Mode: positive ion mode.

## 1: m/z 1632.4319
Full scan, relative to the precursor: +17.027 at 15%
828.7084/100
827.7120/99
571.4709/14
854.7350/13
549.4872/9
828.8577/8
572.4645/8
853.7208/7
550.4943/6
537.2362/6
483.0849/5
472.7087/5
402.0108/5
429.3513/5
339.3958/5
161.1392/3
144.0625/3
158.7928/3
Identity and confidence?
Composition C102H192NaO12+; not identified further. This ion alone may not settle the call. Some main peaks are unassigned, so the spectrum may be mixed. Observed at 25.6 min. Collision energy 30.

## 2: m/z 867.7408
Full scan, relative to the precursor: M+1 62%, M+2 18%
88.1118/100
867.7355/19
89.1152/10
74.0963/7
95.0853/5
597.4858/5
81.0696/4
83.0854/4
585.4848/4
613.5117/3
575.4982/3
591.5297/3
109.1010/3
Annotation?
Composition C54H100NaO6+; not identified further. This ion alone may not settle the call. Some main peaks are unassigned, so the spectrum may be mixed. Observed at 25.6 min. Collision energy 30.

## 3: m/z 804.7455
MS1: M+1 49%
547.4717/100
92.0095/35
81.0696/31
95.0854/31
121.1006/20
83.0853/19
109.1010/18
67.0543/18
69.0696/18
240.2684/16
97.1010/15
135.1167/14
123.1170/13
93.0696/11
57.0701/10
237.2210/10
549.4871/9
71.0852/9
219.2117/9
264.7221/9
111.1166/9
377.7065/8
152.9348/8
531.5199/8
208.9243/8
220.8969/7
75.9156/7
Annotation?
Ion formula probably C51H98NO5+. Observed at 25.6 min. Collision energy 30.
Peak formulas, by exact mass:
57.0701 C4H9+
67.0543 C5H7+
69.0696 C5H9+
71.0852 C5H11+
81.0696 C6H9+
83.0853 C6H11+
93.0696 C7H9+
95.0854 C7H11+
97.1010 C7H13+
109.1010 C8H13+
111.1166 C8H15+
121.1006 C9H13+
123.1170 C9H15+
135.1167 C10H15+
237.2210 C16H29O+
240.2684 C16H34N+
547.4717 C35H63O4+
549.4871 C35H65O4+

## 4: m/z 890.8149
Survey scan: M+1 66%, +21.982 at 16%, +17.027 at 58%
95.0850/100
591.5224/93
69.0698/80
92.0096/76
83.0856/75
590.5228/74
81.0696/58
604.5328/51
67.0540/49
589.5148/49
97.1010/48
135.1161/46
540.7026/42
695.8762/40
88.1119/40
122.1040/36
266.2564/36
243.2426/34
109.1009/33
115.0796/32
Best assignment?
Ion formula probably C56H108NO6+. Likely class: Glycerolipids. Confidence 0.89. Observed at 25.7 min. Collision energy 30.
Peak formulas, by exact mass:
67.0540 C5H7+
69.0698 C5H9+
81.0696 C6H9+
83.0856 C6H11+
95.0850 C7H11+
97.1010 C7H13+
109.1009 C8H13+
135.1161 C10H15+
591.5224 C37H69NO4+•

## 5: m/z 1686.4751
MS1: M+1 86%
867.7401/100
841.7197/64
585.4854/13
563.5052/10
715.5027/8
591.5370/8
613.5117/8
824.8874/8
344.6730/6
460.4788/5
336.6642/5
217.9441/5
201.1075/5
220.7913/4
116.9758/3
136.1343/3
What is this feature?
Ion formula probably C108H197O12+. This ion alone may not settle the call. Some main peaks are unassigned, so the spectrum may be mixed. Observed at 25.7 min. Collision energy 30.

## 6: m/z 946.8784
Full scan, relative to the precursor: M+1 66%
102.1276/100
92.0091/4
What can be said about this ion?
Ion formula probably C60H116NO6+. Confidence 0.83. Observed at 25.7 min. Collision energy 30.

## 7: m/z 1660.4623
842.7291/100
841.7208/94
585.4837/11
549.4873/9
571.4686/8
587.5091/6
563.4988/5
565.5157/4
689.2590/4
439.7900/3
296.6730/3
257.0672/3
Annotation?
Ion formula probably C104H196NaO12+. This ion alone may not settle the call. Some main peaks are unassigned, so the spectrum may be mixed. Observed at 25.7 min. Collision energy 30.

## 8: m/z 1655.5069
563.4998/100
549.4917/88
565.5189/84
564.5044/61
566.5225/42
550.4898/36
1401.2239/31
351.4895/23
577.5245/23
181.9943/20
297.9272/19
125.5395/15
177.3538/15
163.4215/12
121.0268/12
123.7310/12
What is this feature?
Ion formula probably C104H200NO12+. This ion alone may not settle the call. Some main peaks are unassigned, so the spectrum may be mixed. Observed at 25.7 min. Collision energy 30.

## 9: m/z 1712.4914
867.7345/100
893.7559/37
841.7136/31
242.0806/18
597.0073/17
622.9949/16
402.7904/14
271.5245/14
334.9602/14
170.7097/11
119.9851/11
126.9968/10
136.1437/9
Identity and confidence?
Composition C108H200NaO12+; not identified further. This ion alone may not settle the call. Some main peaks are unassigned, so the spectrum may be mixed. Observed at 25.7 min. Collision energy 30.

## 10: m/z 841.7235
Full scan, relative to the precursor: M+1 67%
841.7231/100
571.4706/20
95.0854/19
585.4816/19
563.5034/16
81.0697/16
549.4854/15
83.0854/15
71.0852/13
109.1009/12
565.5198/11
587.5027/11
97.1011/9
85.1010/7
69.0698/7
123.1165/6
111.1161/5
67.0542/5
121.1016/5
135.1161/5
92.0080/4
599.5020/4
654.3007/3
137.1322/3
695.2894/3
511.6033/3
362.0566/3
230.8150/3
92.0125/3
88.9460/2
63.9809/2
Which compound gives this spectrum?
Composition C52H98NaO6+; not identified further. Likely class: Glycerolipids. Confidence 0.92. Observed at 25.7 min. Collision energy 30.
Peak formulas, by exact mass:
67.0542 C5H7+
69.0698 C5H9+
71.0852 C5H11+
81.0697 C6H9+
83.0854 C6H11+
85.1010 C6H13+
95.0854 C7H11+
97.1011 C7H13+
109.1009 C8H13+
111.1161 C8H15+
121.1016 C9H13+
123.1165 C9H15+
135.1161 C10H15+
137.1322 C10H17+
563.5034 C36H67O4+
587.5027 C38H67O4+
841.7231 C52H98NaO6+ (precursor)

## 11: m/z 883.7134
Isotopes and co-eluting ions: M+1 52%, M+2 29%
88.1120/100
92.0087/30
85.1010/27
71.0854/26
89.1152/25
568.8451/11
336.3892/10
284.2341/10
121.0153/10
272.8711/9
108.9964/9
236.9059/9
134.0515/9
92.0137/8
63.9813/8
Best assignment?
Composition C54H100KO6+; not identified further. This ion alone may not settle the call. Some main peaks are unassigned, so the spectrum may be mixed. Observed at 25.8 min. Collision energy 30.

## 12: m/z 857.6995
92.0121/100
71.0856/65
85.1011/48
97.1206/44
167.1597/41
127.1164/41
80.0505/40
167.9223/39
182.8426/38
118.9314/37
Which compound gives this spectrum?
Composition C52H98KO6+; not identified further. This ion alone may not settle the call. Some main peaks are unassigned, so the spectrum may be mixed. Observed at 25.8 min. Collision energy 30.

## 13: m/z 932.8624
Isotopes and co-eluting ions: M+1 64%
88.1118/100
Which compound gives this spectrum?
Ion formula probably C59H114NO6+. Confidence 0.83. Observed at 25.8 min. Collision energy 30.

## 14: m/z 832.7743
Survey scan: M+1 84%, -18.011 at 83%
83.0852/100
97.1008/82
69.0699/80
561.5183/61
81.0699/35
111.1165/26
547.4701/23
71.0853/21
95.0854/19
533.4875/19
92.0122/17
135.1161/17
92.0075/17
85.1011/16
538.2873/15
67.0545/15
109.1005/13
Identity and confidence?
Likely formula C53H98O5 ([M+NH4]+, ion C53H102NO5+). Likely class: Glycerolipids. Confidence 0.88. Observed at 25.8 min. Collision energy 30.
Peak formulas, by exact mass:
67.0545 C5H7+
69.0699 C5H9+
71.0853 C5H11+
81.0699 C6H9+
83.0852 C6H11+
85.1011 C6H13+
95.0854 C7H11+
97.1008 C7H13+
109.1005 C8H13+
111.1165 C8H15+
135.1161 C10H15+
547.4701 C35H63O4+

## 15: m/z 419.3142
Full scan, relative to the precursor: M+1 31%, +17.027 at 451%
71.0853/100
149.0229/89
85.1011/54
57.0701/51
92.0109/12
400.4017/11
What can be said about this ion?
Likely formula C26H42O4 ([M+H]+, ion C26H43O4+). Likely class: Benzene and substituted derivatives. Confidence 0.97. Observed at 25.9 min. Collision energy 30.
Possible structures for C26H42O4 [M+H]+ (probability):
Diisononyl phthalate, CC(C)CCCCCCOC(=O)c1ccccc1C(=O)OCCCCCCC(C)C 0.30
Bis(3,5,5-trimethylhexyl) phthalate, CC(CCOC(=O)c1ccccc1C(=O)OCCC(C)CC(C)(C)C)CC(C)(C)C 0.05
bis(2,4-dimethylheptyl) benzene-1,2-dicarboxylate, CCCC(C)CC(C)COC(=O)c1ccccc1C(=O)OCC(C)CC(C)CCC 0.03
something else 0.62
Peak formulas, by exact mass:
57.0701 C4H9+
71.0853 C5H11+
85.1011 C6H13+
149.0229 C8H5O3+

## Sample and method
Species: Mus musculus
Instrument: Thermo Q Exactive Orbitrap
This injection: time: 96 h; genotype: wild type; dose: 100 uM; strain: 3T3-L1; treatment: branched-chain fatty acid mix (iso-FA 16:0, iso-FA 17:0, anteiso-FA 17:0); material: differentiated adipocytes (cultured cells)
Data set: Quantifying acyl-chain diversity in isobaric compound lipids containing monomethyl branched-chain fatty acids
